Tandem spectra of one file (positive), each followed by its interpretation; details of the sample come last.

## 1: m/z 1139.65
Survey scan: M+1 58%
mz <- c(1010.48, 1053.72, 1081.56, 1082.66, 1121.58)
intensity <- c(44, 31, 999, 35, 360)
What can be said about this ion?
Tentative composition C60H92KN8O11+. Another ion of the same compound would help confirm this. It comes off at 1677 s. Collision energy 35.

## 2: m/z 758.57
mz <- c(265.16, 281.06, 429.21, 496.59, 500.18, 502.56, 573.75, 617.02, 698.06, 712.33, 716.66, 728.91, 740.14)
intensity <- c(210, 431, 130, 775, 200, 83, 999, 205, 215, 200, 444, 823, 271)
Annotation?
Tentative composition C42H81NO8P+. A better scan would help confirm this. It comes off at 1880 s. Collision energy 35.

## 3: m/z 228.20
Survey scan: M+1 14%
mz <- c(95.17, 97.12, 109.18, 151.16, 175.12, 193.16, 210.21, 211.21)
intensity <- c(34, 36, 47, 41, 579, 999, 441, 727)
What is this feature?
Ion formula C13H26NO2+; adduct and structure open. A better scan would help confirm this. It comes off at 1980 s. Collision energy 35.

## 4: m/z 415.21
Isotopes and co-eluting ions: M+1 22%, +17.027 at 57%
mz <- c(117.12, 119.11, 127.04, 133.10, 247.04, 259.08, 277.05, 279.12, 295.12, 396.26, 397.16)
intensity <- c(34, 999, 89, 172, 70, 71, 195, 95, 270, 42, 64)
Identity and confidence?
Tentative composition C24H31O6+. The call may need more than this one scan. (p = 0.80). It comes off at 2281 s. Collision energy 35.

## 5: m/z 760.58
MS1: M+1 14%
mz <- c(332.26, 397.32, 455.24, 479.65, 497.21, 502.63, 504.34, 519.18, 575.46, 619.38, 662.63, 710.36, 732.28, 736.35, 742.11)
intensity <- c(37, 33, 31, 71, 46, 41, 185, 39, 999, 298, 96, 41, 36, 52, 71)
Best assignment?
Tentatively the lipid PE 37:1 (C42H82NO8P, [M+H]+). A better scan would help confirm this. (p = 0.69). It comes off at 2388 s. Collision energy 35.

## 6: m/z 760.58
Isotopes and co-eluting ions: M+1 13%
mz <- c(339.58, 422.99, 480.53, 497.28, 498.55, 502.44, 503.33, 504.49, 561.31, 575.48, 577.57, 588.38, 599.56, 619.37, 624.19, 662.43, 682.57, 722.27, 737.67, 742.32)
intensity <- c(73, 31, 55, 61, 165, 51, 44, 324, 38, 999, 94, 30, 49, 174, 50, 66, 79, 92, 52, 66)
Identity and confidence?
Tentatively the lipid PC 34:1 (C42H82NO8P, [M+H]+). A better scan would help confirm this. (p = 0.61). It comes off at 2648 s. Collision energy 35.

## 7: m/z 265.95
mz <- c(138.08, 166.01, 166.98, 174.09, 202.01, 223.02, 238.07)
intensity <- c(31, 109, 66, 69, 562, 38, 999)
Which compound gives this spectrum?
Reads as inorganic or metal-containing ion. A better scan would help confirm this. (p = 0.78). It comes off at 3321 s. Collision energy 35.

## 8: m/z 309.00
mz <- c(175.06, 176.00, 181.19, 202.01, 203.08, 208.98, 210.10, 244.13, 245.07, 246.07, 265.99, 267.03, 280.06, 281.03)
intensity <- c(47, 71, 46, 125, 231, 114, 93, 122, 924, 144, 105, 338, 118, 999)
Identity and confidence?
Reads as inorganic or metal-containing ion. A better scan would help confirm this. (p = 0.78). It comes off at 3374 s. Collision energy 35.

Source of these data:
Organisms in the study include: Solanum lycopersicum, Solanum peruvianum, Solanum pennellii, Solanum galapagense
Acquired on: LTQ-FT (Thermo Fisher Scientific)
Sample: organism: Solanum lycopersicum; tissue: fruit; cultivar: Furikoma
Data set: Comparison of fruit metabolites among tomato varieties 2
